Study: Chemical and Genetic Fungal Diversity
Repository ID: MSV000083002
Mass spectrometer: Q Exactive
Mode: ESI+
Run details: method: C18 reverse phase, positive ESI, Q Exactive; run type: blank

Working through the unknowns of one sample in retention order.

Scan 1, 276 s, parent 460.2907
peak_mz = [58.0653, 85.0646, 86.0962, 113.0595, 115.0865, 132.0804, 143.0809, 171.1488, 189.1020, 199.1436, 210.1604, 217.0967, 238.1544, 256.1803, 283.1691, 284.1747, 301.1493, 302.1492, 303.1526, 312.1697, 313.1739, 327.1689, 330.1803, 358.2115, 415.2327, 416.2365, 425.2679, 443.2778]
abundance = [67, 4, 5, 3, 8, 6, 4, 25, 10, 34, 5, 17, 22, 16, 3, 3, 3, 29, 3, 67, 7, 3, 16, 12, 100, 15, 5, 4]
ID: Formula candidates: C24H38N5O4+ 0.34. Losses from the precursor: C2H7N to 415.2327. By mass alone: 171.1488 C9H19N2O+, 132.0804 C9H10N+, 115.0865 C5H11N2O+, 58.0653 C3H8N+.

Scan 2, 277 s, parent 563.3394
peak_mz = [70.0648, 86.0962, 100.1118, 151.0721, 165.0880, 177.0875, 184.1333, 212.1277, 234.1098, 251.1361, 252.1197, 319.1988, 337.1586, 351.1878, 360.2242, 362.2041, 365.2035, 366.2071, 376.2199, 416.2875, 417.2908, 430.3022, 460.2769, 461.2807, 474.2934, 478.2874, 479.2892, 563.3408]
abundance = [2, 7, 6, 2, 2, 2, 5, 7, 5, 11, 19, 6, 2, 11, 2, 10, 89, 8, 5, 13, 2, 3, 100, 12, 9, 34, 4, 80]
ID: Likely formula C27H48N4O7 ([M+Na]+, ion C27H48N4NaO7+).
Peaks:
563.3408 = C27H48N4NaO7+ (precursor)
478.2874 = C23H41N3NaO6+ loss of C4H7NO
474.2934 = C24H41N3NaO5+ loss of C3H7NO2
460.2769 = C23H39N3NaO5+
416.2875 = C22H39N3NaO3+
376.2199 = C18H31N3NaO4+
362.2041 = C17H29N3NaO4+
319.1988 = C16H28N2NaO3+
252.1197 = C11H19NNaO4+
251.1361 = C11H20N2NaO3+
234.1098 = C11H17NNaO3+
212.1277 = C11H18NO3+
184.1333 = C10H18NO2+
100.1118 = C6H14N+
86.0962 = C5H12N+

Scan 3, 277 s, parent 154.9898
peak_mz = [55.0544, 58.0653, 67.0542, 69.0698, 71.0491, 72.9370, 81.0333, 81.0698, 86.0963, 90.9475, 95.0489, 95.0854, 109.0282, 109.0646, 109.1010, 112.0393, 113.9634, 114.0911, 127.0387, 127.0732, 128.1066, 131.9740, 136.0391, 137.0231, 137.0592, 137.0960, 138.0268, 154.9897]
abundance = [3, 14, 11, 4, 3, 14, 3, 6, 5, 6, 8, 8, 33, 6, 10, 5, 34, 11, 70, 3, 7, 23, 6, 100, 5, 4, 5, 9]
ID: Probably not a sample metabolite as such: iron adduct ion, FeC4H7N2O+. This scan alone may not settle the call.

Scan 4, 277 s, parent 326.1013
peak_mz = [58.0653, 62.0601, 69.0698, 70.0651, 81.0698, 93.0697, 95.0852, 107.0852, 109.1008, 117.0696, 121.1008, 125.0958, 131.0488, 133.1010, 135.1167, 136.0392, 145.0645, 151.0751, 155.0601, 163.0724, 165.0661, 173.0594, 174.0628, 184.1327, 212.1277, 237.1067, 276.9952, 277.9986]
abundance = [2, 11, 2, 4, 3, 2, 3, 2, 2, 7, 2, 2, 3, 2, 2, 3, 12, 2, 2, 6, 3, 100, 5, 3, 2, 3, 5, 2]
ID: [M+H]+ of C18H15NO5, probably Avenanthramide O, O=C(C=CC=Cc1ccc(O)cc1)Nc1ccc(O)cc1C(=O)O. Class: Benzene and substituted derivatives.
Ranked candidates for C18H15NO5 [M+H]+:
Avenanthramide O, O=C(C=CC=Cc1ccc(O)cc1)Nc1ccc(O)cc1C(=O)O, p=0.79
not listed, p=0.21
Peaks:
173.0594 = C11H9O2+ (*C(=O)C=CC=Cc1ccc(O)cc1)
145.0645 = C10H9O+ (*C=CC=Cc1ccc(O)cc1)
117.0696 = C9H9+
62.0601 = C2H8NO+

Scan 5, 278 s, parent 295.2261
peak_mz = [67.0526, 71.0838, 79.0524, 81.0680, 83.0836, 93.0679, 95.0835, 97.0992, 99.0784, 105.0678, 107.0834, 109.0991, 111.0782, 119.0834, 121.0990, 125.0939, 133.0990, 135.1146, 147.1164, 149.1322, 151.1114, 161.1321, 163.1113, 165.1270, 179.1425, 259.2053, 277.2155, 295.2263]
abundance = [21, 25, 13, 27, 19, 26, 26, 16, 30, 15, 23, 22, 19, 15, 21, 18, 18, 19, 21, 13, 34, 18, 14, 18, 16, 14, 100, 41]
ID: Composition C18H31O3+; not identified further. Some main peaks are unassigned, so the spectrum may be mixed.

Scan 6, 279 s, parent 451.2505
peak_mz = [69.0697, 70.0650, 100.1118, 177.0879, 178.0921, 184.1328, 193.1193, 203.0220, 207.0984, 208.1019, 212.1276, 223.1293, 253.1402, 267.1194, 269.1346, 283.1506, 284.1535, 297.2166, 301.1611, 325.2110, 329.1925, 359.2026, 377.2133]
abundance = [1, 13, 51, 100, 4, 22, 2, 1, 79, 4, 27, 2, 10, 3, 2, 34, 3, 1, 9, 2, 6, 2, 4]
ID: By mass alone: 100.1118 C6H14N+, 70.0650 C4H8N+.

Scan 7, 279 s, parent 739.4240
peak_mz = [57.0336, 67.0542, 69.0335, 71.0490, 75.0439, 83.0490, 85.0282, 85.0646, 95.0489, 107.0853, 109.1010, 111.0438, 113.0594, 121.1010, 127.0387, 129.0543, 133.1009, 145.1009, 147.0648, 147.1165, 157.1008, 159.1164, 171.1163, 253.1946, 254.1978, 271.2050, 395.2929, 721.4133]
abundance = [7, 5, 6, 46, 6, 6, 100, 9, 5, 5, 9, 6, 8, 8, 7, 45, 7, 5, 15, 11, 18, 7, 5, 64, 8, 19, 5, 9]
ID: [M+H]+ of C39H62O13; a weak lead is CC1OC(OC2C(OC3CCC4(C)C(=CCC5C4CCC4(C)C5CC5OC6(CCC(CO)CO6)C(C)C54)C3)OC(CO)C(O)C2O)C(O)C(O)C1O or something close to it. Class: Steroids and steroid derivatives.
Peaks:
721.4133 = C39H61O12+ loss of H2O
395.2929 = C27H39O2+
271.2050 = C19H27O+
253.1946 = C19H25+
171.1163 = C13H15+
159.1164 = C12H15+
157.1008 = C12H13+
147.1165 = C11H15+
147.0648 = C6H11O4+
145.1009 = C11H13+
133.1009 = C10H13+
129.0543 = C6H9O3+
127.0387 = C6H7O3+
121.1010 = C9H13+
113.0594 = C6H9O2+
111.0438 = C6H7O2+
109.1010 = C8H13+
107.0853 = C8H11+
95.0489 = C6H7O+
85.0646 = C5H9O+
85.0282 = C4H5O2+
83.0490 = C5H7O+
75.0439 = C3H7O2+
71.0490 = C4H7O+
69.0335 = C4H5O+
67.0542 = C5H7+
57.0336 = C3H5O+

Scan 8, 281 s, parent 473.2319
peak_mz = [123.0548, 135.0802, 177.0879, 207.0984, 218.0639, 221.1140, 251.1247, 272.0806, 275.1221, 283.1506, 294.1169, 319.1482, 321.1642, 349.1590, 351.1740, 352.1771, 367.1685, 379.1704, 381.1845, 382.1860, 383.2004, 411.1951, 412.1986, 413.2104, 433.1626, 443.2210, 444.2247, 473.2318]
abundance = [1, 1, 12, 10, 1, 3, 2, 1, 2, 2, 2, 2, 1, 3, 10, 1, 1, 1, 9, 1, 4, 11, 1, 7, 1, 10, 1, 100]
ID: Ion formula probably C17H34N6NaO8+.
Peaks:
473.2318 = C17H34N6NaO8+ (precursor)
443.2210 = C16H32N6NaO7+ loss of CH2O
413.2104 = C15H30N6NaO6+ loss of C2H4O2
411.1951 = C15H28N6NaO6+ loss of C2H6O2
383.2004 = C14H28N6NaO5+ loss of C3H6O3
381.1845 = C14H26N6NaO5+ loss of C3H8O3
367.1685 = C13H24N6NaO5+
349.1590 = C14H25N2O8+
319.1482 = C11H21N5O6+•
275.1221 = C9H17N5O5+•
135.0802 = C9H11O+
123.0548 = C6H7N2O+

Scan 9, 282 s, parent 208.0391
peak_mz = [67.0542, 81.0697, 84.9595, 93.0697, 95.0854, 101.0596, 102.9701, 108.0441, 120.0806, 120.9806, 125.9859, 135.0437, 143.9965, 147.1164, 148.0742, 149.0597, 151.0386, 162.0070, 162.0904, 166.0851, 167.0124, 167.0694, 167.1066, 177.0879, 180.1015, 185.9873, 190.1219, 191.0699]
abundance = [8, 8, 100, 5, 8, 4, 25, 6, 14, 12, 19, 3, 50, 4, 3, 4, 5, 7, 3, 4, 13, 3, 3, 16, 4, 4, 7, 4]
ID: Probably not a sample metabolite as such: calcium adduct ion, CaC7H10N3O2+.

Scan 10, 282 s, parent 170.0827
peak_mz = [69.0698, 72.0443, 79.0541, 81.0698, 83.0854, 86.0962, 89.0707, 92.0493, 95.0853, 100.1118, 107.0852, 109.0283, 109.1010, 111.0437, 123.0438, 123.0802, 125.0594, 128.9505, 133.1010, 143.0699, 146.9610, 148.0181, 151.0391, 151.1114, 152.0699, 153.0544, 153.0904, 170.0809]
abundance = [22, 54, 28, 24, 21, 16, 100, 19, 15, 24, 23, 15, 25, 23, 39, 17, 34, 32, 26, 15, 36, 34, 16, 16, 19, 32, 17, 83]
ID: Likely formula C8H11NO3 ([M+H]+, ion C8H12NO3+).
Peaks:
170.0809 = C8H12NO3+ (precursor)
153.0544 = C8H9O3+ loss of NH3
152.0699 = C8H10NO2+ loss of H2O
143.0699 = C7H11O3+ loss of HCN
125.0594 = C7H9O2+ loss of CH3NO
123.0438 = C7H7O2+ loss of CH5NO
111.0437 = C6H7O2+ loss of C2H5NO
109.0283 = C6H5O2+ loss of C2H7NO
95.0853 = C7H11+ loss of CHNO3
92.0493 = C6H6N+ loss of C2H6O3
86.0962 = C5H12N+ loss of C3O3
83.0854 = C6H11+ loss of C2HNO3
81.0698 = C6H9+ loss of C2H3NO3
79.0541 = C6H7+ loss of C2H5NO3
72.0443 = C3H6NO+ loss of C5H6O2
69.0698 = C5H9+

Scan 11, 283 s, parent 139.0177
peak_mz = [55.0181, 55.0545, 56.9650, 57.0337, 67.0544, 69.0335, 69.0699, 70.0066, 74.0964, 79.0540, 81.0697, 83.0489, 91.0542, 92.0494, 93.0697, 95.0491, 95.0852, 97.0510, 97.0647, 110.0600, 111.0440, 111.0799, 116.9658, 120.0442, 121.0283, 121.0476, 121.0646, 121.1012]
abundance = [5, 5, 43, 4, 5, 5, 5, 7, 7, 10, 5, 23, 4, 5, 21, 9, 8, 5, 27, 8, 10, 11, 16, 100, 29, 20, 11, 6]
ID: Probably not a sample metabolite as such: calcium adduct ion, CaC4H7N2O+. This scan alone may not settle the call.

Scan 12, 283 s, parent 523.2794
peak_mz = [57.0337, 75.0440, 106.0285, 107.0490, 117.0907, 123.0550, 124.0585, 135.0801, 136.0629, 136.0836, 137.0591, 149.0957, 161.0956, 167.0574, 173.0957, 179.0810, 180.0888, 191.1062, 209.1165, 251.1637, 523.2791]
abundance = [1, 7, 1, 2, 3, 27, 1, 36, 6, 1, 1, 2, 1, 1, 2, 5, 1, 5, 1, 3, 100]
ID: Likely formula C30H39N2O6 ([M]+, ion C30H39N2O6+). Class: Benzene and substituted derivatives.
Peaks:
523.2791 = C30H39N2O6+ (precursor)
251.1637 = C15H23O3+
191.1062 = C12H15O2+
179.0810 = C9H11N2O2+
173.0957 = C12H13O+
161.0956 = C11H13O+
149.0957 = C10H13O+
136.0629 = C7H8N2O+•
135.0801 = C9H11O+
123.0550 = C6H7N2O+
117.0907 = C6H13O2+
107.0490 = C7H7O+
75.0440 = C3H7O2+

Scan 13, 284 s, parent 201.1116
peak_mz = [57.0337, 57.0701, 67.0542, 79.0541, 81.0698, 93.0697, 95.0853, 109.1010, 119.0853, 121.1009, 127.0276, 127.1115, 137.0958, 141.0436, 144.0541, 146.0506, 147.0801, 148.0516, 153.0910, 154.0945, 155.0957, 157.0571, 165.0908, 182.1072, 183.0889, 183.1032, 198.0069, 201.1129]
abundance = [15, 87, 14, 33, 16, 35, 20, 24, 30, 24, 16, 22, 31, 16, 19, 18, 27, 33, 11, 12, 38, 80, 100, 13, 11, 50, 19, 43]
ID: Likely formula C10H16O4 ([M+H]+, ion C10H17O4+).
Peaks:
201.1129 = C10H17O4+ (precursor)
165.0908 = C10H13O2+ loss of 2 H2O
153.0910 = C9H13O2+ loss of CH4O2
147.0801 = C10H11O+ loss of 3 H2O
137.0958 = C9H13O+ loss of CH2O2 + H2O
127.1115 = C8H15O+ loss of C2H2O3
121.1009 = C9H13+ loss of CH4O4
119.0853 = C9H11+ loss of CH6O4
109.1010 = C8H13+ loss of C2H4O4
95.0853 = C7H11+
93.0697 = C7H9+
81.0698 = C6H9+
79.0541 = C6H7+
67.0542 = C5H7+
57.0701 = C4H9+
57.0337 = C3H5O+

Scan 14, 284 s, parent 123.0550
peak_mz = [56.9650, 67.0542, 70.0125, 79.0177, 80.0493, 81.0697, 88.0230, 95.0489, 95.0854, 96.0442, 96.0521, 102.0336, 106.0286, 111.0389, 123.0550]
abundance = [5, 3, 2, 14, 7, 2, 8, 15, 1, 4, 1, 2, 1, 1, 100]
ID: Composition C6H7N2O+; not identified further.

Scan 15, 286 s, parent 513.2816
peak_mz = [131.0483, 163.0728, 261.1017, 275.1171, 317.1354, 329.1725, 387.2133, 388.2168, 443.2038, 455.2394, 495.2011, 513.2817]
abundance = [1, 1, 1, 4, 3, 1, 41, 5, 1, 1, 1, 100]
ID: Likely formula C28H42O7 ([M+Na]+, ion C28H42NaO7+).
Peaks:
513.2817 = C28H42NaO7+ (precursor)
387.2133 = C21H32NaO5+
317.1354 = C16H22NaO5+

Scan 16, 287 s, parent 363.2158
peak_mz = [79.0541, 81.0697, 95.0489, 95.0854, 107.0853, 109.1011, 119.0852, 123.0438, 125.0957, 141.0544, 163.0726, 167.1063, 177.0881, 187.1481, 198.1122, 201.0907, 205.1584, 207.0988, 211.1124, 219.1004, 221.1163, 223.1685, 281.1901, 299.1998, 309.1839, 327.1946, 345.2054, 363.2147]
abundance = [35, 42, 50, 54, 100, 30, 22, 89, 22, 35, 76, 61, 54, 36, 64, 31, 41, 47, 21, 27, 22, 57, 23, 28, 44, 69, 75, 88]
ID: Likely formula C21H30O5 ([M+H]+, ion C21H31O5+).
Ranked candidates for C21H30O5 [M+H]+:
Tricycloalternarene K, CC(CCCC(C)C1=CCC2(C)OC3=C(CC12)C(=O)CCC3O)C(=O)O, p=0.07
CC(C=O)=CCCC(C)C1=CCC(C)(O)C1CC1=C(O)CCC(O)C1=O, p=0.04
CC(CCCC(C)C1=CCC2(C)OC3=C(CC12)C(=O)C(O)CC3)C(=O)O, p=0.03
not listed, p=0.86
Peaks:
363.2147 = C21H31O5+ (precursor)
345.2054 = C21H29O4+ loss of H2O
327.1946 = C21H27O3+ loss of 2 H2O
309.1839 = C21H25O2+ loss of 3 H2O
299.1998 = C20H27O2+ loss of CH2O2 + H2O
281.1901 = C20H25O+ loss of CH6O4
223.1685 = C14H23O2+
221.1163 = C13H17O3+
219.1004 = C13H15O3+
205.1584 = C14H21O+
201.0907 = C13H13O2+
187.1481 = C14H19+
167.1063 = C10H15O2+
141.0544 = C7H9O3+
125.0957 = C8H13O+
123.0438 = C7H7O2+
119.0852 = C9H11+
109.1011 = C8H13+
107.0853 = C8H11+
95.0854 = C7H11+
95.0489 = C6H7O+
81.0697 = C6H9+
79.0541 = C6H7+

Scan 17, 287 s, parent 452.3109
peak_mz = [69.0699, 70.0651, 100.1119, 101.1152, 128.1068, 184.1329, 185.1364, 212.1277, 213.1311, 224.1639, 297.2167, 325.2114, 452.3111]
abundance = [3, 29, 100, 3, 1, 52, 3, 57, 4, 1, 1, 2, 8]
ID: Ion formula probably C24H42N3O5+. Class: Peptidomimetics.
Peaks:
452.3111 = C24H42N3O5+ (precursor)
212.1277 = C11H18NO3+
184.1329 = C10H18NO2+
100.1119 = C6H14N+
70.0651 = C4H8N+

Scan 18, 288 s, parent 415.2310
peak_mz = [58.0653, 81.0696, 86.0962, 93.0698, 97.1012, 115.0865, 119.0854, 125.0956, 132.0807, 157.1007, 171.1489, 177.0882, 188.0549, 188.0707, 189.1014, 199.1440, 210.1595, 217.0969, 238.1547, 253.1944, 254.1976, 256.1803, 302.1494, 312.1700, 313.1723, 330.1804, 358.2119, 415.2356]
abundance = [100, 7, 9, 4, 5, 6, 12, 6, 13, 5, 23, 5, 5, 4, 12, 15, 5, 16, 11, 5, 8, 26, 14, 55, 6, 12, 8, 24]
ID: Likely Tentoxin, CC(C)CC1NC(=O)C(C)N(C)C(=O)CNC(=O)C(=Cc2ccccc2)N(C)C1=O or a close isomer (C22H30N4O4, [M+H]+). Class: Carboxylic acids and derivatives.
Ranked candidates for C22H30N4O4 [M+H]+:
Tentoxin, CC(C)CC1NC(=O)C(C)N(C)C(=O)CNC(=O)C(=Cc2ccccc2)N(C)C1=O, p=0.80
CC(C)CC1NC(=O)C(=Cc2ccccc2)N(C)C(=O)CNC(=O)C(C)N(C)C1=O, p=0.05
not listed, p=0.15
Peaks:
415.2356 = C22H31N4O4+ (precursor)
358.2119 = C20H28N3O3+ loss of C2H3NO
330.1804 = C18H24N3O3+ loss of C4H7NO
312.1700 = C18H22N3O2+
302.1494 = C16H20N3O3+
256.1803 = C16H22N3+
253.1944 = C19H25+
238.1547 = C12H20N3O2+
217.0969 = C12H13N2O2+
210.1595 = C11H20N3O+
199.1440 = C10H19N2O2+
189.1014 = C11H13N2O+
188.0707 = C11H10NO2+
171.1489 = C9H19N2O+
157.1007 = C12H13+
132.0807 = C9H10N+
125.0956 = C8H13O+
119.0854 = C9H11+
115.0865 = C5H11N2O+
97.1012 = C7H13+
93.0698 = C7H9+
86.0962 = C5H12N+
81.0696 = C6H9+
58.0653 = C3H8N+

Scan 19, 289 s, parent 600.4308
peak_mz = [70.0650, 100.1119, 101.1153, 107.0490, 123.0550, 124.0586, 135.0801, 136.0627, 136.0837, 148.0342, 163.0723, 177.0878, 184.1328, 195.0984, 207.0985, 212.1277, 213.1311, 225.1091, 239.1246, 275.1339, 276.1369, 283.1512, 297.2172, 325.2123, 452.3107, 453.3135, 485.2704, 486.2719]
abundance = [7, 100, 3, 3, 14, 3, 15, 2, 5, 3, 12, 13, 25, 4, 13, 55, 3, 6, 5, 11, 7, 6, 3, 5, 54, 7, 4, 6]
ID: Likely formula C30H54N4O7 ([M+NH4]+, ion C30H58N5O7+).
Peaks:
452.3107 = C24H42N3O5+
325.2123 = C17H29N2O4+
276.1369 = C19H18NO+
275.1339 = C10H19N4O5+
212.1277 = C11H18NO3+
184.1328 = C10H18NO2+
135.0801 = C9H11O+
123.0550 = C6H7N2O+
100.1119 = C6H14N+
70.0650 = C4H8N+
